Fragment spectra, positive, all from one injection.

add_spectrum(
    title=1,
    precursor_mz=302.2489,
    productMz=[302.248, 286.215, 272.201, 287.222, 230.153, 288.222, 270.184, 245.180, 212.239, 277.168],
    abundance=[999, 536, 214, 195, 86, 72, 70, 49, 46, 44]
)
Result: Ion formula probably C20H32NO+. Retention 7.6 min.
Annotated peaks: 230.153: C15H20NO+ loss of C5H12; 272.201: C18H26NO+ loss of C2H6; 286.215: C19H28NO+ loss of CH4; 302.248: precursor

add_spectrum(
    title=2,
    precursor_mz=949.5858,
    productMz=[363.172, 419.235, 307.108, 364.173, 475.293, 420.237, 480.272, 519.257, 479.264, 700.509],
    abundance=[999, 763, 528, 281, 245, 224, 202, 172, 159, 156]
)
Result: C56H87O8P2+; most likely C28H43O4P as [2M+H]+. No structure assigned. This ion alone may not settle the call. Retention 7.6 min.

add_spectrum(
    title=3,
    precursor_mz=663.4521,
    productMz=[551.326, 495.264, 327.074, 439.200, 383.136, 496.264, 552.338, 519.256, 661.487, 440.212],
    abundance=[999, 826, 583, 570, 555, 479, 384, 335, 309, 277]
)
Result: [M+H]+ of C42H63O4P; a weak lead is Tris(2,4-di-tert-butylphenyl)phosphate, CC(C)(C)c1ccc(OP(=O)(Oc2ccc(C(C)(C)C)cc2C(C)(C)C)Oc2ccc(C(C)(C)C)cc2C(C)(C)C)c(C(C)(C)C)c1 or something close to it. Class: Organic phosphoric acids and derivatives. Retention 7.6 min.
Possible structures for C42H63O4P [M+H]+ (probability): Tris(2,4-di-tert-butylphenyl)phosphate, CC(C)(C)c1ccc(OP(=O)(Oc2ccc(C(C)(C)C)cc2C(C)(C)C)Oc2ccc(C(C)(C)C)cc2C(C)(C)C)c(C(C)(C)C)c1, p=0.43; tris(2,6-ditert-butylphenyl) phosphate, CC(C)(C)c1cccc(C(C)(C)C)c1OP(=O)(Oc1c(C(C)(C)C)cccc1C(C)(C)C)Oc1c(C(C)(C)C)cccc1C(C)(C)C, p=0.03; none of these, p=0.54
Annotated peaks: 327.074: C18H16O4P+; 383.136: C22H24O4P+; 439.200: C26H32O4P+; 495.264: C30H40O4P+; 551.326: C34H48O4P+

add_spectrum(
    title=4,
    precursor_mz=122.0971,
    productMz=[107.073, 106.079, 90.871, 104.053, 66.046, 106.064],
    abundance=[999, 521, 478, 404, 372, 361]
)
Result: Tentatively N,N-Dimethylaniline, CN(C)c1ccccc1 (C8H11N, [M+H]+). Retention 7.6 min.
Possible structures for C8H11N [M+H]+ (probability): N,N-Dimethylaniline, CN(C)c1ccccc1, p=0.53; 3,5-Xylidine, Cc1cc(C)cc(N)c1, p=0.05; 2,4,6-Trimethylpyridine, Cc1cc(C)nc(C)c1, p=0.04; none of these, p=0.38
Annotated peaks: 106.064: C7H8N+ loss of CH4

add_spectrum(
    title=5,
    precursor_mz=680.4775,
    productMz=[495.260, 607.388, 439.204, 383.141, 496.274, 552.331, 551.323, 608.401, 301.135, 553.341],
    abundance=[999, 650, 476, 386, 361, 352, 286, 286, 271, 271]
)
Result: Likely Tris(2,4-di-tert-butylphenyl)phosphate, CC(C)(C)c1ccc(OP(=O)(Oc2ccc(C(C)(C)C)cc2C(C)(C)C)Oc2ccc(C(C)(C)C)cc2C(C)(C)C)c(C(C)(C)C)c1 (C42H63O4P, [M+NH4]+). A better scan would help confirm this. Retention 7.6 min.
Possible structures for C42H63O4P [M+NH4]+ (probability): Tris(2,4-di-tert-butylphenyl)phosphate, CC(C)(C)c1ccc(OP(=O)(Oc2ccc(C(C)(C)C)cc2C(C)(C)C)Oc2ccc(C(C)(C)C)cc2C(C)(C)C)c(C(C)(C)C)c1, p=0.72; none of these, p=0.28
Annotated peaks: 383.141: C22H24O4P+; 439.204: C26H32O4P+; 495.260: C30H40O4P+; 551.323: C34H48O4P+; 553.341: C34H50O4P+; 607.388: C38H56O4P+ loss of C4H11N

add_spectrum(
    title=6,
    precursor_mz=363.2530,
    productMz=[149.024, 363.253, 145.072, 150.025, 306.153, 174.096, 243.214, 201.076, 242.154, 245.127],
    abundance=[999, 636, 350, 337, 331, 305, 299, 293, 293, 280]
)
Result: Ion formula probably C22H35O4+. A better scan would help confirm this. Some main peaks are unassigned, so the spectrum may be mixed. Retention 7.6 min.

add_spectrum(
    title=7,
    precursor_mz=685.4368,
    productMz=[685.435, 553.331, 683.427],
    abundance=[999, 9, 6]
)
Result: The ion is C42H63NaO4P+. This ion alone may not settle the call. Retention 7.7 min.

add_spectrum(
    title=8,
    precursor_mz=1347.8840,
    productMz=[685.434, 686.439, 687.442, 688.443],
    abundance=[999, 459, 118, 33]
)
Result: The ion is C84H126NaO8P2+. This ion alone may not settle the call. Some main peaks are unassigned, so the spectrum may be mixed. Retention 7.7 min.

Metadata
Mass spectrometer: maXis
Study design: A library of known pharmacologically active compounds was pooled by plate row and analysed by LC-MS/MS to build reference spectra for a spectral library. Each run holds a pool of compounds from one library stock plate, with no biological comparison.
Dose: 10 µM
Extract: methanol
Run type: standard
Study: NIH Pharmacologically Active Library
